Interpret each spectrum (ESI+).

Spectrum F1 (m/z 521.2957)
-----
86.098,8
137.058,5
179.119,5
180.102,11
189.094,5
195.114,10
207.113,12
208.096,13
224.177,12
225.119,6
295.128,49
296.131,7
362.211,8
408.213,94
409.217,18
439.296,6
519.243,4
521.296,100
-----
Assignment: C24H42N4NaO7+; most likely C24H42N4O7 as [M+Na]+. No structure assigned. Class: Carboxylic acids and derivatives. A better scan would help confirm this. (p = 0.84). RT = 335 s.
Assigned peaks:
180.102 C10H14NO2+
207.113 C11H15N2O2+
208.096 C11H14NO3+
521.296 C24H42N4NaO7+ precursor

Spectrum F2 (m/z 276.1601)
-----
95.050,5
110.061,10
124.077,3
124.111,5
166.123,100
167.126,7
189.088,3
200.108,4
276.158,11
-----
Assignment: Ion formula probably C16H22NO3+. (p = 0.70). RT = 340 s.
Assigned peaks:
166.123 C10H16NO+
276.158 C16H22NO3+ precursor

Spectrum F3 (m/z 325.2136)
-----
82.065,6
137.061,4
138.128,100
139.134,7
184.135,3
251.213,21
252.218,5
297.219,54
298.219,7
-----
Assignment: Losses from the precursor: CO to 297.219, C2H2O3 to 251.213. Small ions: 138.128 C9H16N+, 82.065 C5H8N+. RT = 344 s

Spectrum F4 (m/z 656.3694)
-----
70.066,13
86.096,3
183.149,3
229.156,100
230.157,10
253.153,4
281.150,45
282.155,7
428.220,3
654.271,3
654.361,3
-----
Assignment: Ion formula probably C34H50N5O8+. (p = 0.61). RT = 346 s.
Assigned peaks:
70.066 C4H8N+
229.156 C11H21N2O3+
253.153 C13H21N2O3+
281.150 C14H21N2O4+

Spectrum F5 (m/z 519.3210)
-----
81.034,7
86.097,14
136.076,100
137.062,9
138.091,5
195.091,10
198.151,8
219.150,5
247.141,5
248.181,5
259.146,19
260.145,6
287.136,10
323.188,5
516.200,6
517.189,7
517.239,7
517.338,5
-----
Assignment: Small ions: 136.076 C8H10NO+, 86.097 C5H12N+, 81.034 C5H5O+. RT = 350 s

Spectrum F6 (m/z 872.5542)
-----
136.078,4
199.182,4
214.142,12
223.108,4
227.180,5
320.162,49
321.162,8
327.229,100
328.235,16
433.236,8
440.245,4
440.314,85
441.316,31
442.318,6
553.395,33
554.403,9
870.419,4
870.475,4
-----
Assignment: C45H74N7O10+; most likely C45H73N7O10 as [M+H]+. No structure assigned. Class: Carboxylic acids and derivatives. (p = 0.78). RT = 370 s.
Assigned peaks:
214.142 C7H16N7O+
223.108 C11H15N2O3+
227.180 C17H23+

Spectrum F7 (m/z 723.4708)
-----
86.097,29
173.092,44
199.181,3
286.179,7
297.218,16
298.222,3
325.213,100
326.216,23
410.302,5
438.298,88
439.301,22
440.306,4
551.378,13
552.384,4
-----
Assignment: C36H63N6O9+; most likely C36H62N6O9 as [M+H]+. No structure assigned. (p = 0.71). RT = 376 s.
Assigned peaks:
86.097 C5H12N+
173.092 C7H13N2O3+
286.179 C18H24NO2+
297.218 C16H29N2O3+

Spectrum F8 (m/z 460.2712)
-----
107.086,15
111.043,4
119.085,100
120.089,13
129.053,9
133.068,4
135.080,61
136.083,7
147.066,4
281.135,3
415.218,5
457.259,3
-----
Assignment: Small ions: 119.085 C9H11+, 107.086 C8H11+. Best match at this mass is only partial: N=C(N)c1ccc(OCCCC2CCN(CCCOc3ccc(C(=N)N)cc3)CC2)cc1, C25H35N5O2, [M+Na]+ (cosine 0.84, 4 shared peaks). RT = 380 s

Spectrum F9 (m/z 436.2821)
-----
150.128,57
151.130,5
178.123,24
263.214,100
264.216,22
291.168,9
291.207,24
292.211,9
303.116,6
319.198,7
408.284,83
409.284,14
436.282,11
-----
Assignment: Losses from the precursor: CO to 408.284. Small ions: 150.128 C10H16N+. Candidate ion formulas, none certain: C21H43NO6P+, score 0.33. RT = 393 s

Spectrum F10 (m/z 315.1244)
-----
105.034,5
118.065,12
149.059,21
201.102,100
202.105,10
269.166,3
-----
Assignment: Composition C18H19O5+; not identified further. A better scan would help confirm this. Some main peaks are unassigned, so the spectrum may be mixed. RT = 395 s

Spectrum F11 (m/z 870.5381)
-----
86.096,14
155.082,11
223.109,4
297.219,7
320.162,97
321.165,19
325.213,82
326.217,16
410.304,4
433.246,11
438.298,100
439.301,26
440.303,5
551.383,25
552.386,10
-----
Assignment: Ion formula probably C45H72N7O10+. (p = 0.64). RT = 405 s.
Assigned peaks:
86.096 C5H12N+
155.082 C7H11N2O2+

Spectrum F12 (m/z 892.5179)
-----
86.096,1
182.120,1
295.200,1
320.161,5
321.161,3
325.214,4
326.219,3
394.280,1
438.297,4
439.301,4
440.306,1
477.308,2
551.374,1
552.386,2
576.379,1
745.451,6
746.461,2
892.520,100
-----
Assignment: Ion formula probably C45H71N7NaO10+. A better scan would help confirm this. (p = 0.77). RT = 406 s.
Assigned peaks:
86.096 C5H12N+
892.520 C45H71N7NaO10+ precursor

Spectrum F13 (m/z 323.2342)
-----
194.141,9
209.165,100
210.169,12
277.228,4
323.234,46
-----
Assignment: Ion formula probably C18H31N2O3+. (p = 0.64). RT = 415 s.
Assigned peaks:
209.165 C12H21N2O+
323.234 C18H31N2O3+ precursor

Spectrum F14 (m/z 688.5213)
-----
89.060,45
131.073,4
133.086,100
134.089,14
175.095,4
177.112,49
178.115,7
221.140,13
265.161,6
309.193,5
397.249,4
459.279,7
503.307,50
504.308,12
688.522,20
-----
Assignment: C34H74NO12+; most likely C34H70O12 as [M+NH4]+. No structure assigned. Class: Organooxygen compounds. (p = 0.86). RT = 463 s.
Structure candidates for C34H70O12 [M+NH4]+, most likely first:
36% CCCCCCCCCCCCOCCOCCOCCOCCOCCOCCOCCOCCOCCOCCOCCO
4% CCCCCCCCCCC(C)OCCOCCOCCOCCOCCOCCOCCOCCOCCOCCOCCO (in silico)
60% not listed
Assigned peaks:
89.060 C4H9O2+
133.086 C6H13O3+
177.112 C8H17O4+
221.140 C13H19NO2+•
459.279 C20H43O11+
503.307 C22H47O12+
688.522 C34H74NO12+ precursor

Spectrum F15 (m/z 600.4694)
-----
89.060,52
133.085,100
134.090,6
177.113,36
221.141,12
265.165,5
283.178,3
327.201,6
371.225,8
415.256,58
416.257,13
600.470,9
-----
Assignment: [M+NH4]+ of C30H62O10; probably Polidocanol, CCCCCCCCCCCCOCCOCCOCCOCCOCCOCCOCCOCCOCCO or a near isomer. Class: Organooxygen compounds. (p = 0.73). RT = 464 s.
Structure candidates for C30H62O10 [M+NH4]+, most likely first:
73% Polidocanol, CCCCCCCCCCCCOCCOCCOCCOCCOCCOCCOCCOCCOCCO
27% not listed
Assigned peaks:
89.060 C4H9O2+
133.085 C6H13O3+
177.113 C8H17O4+
221.141 C13H19NO2+•
265.165 C12H25O6+
327.201 C14H31O8+
600.470 C30H66NO10+ precursor

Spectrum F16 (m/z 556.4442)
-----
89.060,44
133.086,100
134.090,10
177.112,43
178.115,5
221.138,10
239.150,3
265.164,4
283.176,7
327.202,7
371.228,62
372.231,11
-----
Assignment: Tentatively Octaethylene glycol monododecyl ether, CCCCCCCCCCCCOCCOCCOCCOCCOCCOCCOCCOCCO or a related isomer (C28H58O9, [M+NH4]+). Class: Organooxygen compounds. (p = 0.65). RT = 465 s.
Structure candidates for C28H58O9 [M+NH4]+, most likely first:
65% Octaethylene glycol monododecyl ether, CCCCCCCCCCCCOCCOCCOCCOCCOCCOCCOCCOCCO
35% not listed
Assigned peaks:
89.060 C4H9O2+
133.086 C6H13O3+
177.112 C8H17O4+
221.138 C10H21O5+
283.176 C12H27O7+
327.202 C14H31O8+
371.228 C16H35O9+

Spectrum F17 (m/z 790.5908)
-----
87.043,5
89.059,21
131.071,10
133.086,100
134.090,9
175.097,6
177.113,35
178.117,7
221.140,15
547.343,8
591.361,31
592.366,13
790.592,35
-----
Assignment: C39H84NO14+; most likely C39H80O14 as [M+NH4]+. No structure assigned. Class: Organooxygen compounds. (p = 0.74). RT = 482 s.
Structure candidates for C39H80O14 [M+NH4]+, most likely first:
30% CCCCCCCCCCCCCOCCOCCOCCOCCOCCOCCOCCOCCOCCOCCOCCOCCOCCO
4% CCCCCCCCCCCC(C)OCCOCCOCCOCCOCCOCCOCCOCCOCCOCCOCCOCCOCCO (in silico)
4% CC(C)CCCCCCCCCCOCCOCCOCCOCCOCCOCCOCCOCCOCCOCCOCCOCCOCCO
62% not listed
Assigned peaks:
87.043 C4H7O2+
89.059 C4H9O2+
131.071 C6H11O3+
133.086 C6H13O3+
175.097 C8H15O4+
177.113 C8H17O4+
221.140 C13H19NO2+•
591.361 C26H55O14+
790.592 C39H84NO14+ precursor

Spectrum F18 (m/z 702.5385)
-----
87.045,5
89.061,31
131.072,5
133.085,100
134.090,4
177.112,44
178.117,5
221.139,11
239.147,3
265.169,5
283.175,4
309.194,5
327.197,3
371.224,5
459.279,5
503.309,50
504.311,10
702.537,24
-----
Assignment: Ion formula probably C35H76NO12+. (p = 0.63). RT = 484 s.
Structure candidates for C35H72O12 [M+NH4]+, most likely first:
26% CCCCCCCCCCCCCOCCOCCOCCOCCOCCOCCOCCOCCOCCOCCOCCO
4% CCCCCCCCCCCC(C)OCCOCCOCCOCCOCCOCCOCCOCCOCCOCCOCCO (in silico)
70% not listed
Assigned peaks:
87.045 C4H7O2+
133.085 C6H13O3+
177.112 C8H17O4+
221.139 C10H21O5+
459.279 C20H43O11+
702.537 C35H76NO12+ precursor

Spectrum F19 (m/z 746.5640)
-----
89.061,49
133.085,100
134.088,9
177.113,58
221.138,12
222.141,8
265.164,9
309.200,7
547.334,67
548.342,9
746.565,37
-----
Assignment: Ion formula probably C37H80NO13+. Class: Organooxygen compounds. (p = 0.66). RT = 484 s.
Structure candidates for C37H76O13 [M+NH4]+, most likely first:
16% CCCCCCCCCCCCCOCCOCCOCCOCCOCCOCCOCCOCCOCCOCCOCCOCCO
6% CCCCCCCCCCCC(C)OCCOCCOCCOCCOCCOCCOCCOCCOCCOCCOCCOCCO (in silico)
78% not listed
Assigned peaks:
133.085 C6H13O3+
177.113 C8H17O4+
221.138 C10H21O5+
265.164 C12H25O6+
547.334 C24H51O13+
746.565 C37H80NO13+ precursor

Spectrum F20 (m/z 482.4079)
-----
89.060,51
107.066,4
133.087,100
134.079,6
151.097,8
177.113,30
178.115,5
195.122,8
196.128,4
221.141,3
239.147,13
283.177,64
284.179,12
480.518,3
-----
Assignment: C25H56NO7+; most likely C25H52O7 as [M+NH4]+. No structure assigned. Class: Organooxygen compounds. (p = 0.88). RT = 489 s.
Structure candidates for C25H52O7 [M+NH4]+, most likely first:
24% CCCCCCCCCCCCCOCCOCCOCCOCCOCCOCCO
8% CCCCCCCCCCCC(C)OCCOCCOCCOCCOCCOCCO (in silico)
68% not listed
Assigned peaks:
151.097 C6H15O4+
195.122 C8H19O5+

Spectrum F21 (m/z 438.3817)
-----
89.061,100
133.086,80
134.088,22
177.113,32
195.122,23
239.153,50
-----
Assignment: C23H52NO6+; most likely C23H48O6 as [M+NH4]+. No structure assigned. Class: Organooxygen compounds. (p = 0.89). RT = 491 s.
Structure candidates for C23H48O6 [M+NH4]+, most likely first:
13% 2-[2-[2-[2-(2-tridecoxyethoxy)ethoxy]ethoxy]ethoxy]ethanol, CCCCCCCCCCCCCOCCOCCOCCOCCOCCO
8% CCCCCCCCCCCC(C)OCCOCCOCCOCCOCCO (in silico)
3% CCCCCCCC(CCCCC)OCCOCCOCCOCCOCCO
76% not listed
Assigned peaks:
195.122 C8H19O5+

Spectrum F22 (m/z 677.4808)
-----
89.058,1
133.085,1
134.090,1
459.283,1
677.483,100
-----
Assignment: Composition C34H70NaO11+; not identified further. This ion alone may not settle the call. RT = 507 s

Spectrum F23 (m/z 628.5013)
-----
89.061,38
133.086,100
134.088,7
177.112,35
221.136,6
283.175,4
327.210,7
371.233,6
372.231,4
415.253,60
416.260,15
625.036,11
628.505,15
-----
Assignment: C32H70NO10+; most likely C32H66O10 as [M+NH4]+. No structure assigned. Class: Organooxygen compounds. (p = 0.77). RT = 508 s.
Structure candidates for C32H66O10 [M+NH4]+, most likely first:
29% CCCCCCCCCCCCCCOCCOCCOCCOCCOCCOCCOCCOCCOCCO
4% CCCCCCCCCCCCC(C)OCCOCCOCCOCCOCCOCCOCCOCCOCCO (in silico)
67% not listed
Assigned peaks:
133.086 C6H13O3+
177.112 C8H17O4+
415.253 C18H39O10+
628.505 C32H70NO10+ precursor

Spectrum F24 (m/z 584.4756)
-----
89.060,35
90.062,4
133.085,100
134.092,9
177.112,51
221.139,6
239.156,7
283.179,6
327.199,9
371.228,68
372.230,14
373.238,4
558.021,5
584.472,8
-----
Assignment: Ion formula probably C30H66NO9+. Class: Organooxygen compounds. (p = 0.66). RT = 509 s.
Structure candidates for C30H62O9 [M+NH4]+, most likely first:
47% CCCCCCCCCCCCCCOCCOCCOCCOCCOCCOCCOCCOCCO
53% not listed
Assigned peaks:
89.060 C4H9O2+
133.085 C6H13O3+
177.112 C8H17O4+
221.139 C10H21O5+
327.199 C14H31O8+
371.228 C16H35O9+
584.472 C30H66NO9+ precursor

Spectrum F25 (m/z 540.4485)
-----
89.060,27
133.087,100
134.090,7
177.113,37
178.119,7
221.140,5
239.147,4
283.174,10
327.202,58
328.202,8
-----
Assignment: Tentatively CCCCCCCCCCCCCCOCCOCCOCCOCCOCCOCCOCCO or a related isomer (C28H58O8, [M+NH4]+). Class: Organooxygen compounds. (p = 0.50). RT = 510 s.
Structure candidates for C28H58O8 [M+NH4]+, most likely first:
50% CCCCCCCCCCCCCCOCCOCCOCCOCCOCCOCCOCCO
3% CCCCCCCCCCCCC(C)OCCOCCOCCOCCOCCOCCOCCO (in silico)
47% not listed
Assigned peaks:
239.147 C10H23O6+
283.174 C12H27O7+
327.202 C14H31O8+

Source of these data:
Source given for the study: food metagenome
MS platform: maXis
Extract: ethanol
Method: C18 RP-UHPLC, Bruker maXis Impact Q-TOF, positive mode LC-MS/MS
Material: food and beverage
Project: Global Foodomics dataset 3500
Accession: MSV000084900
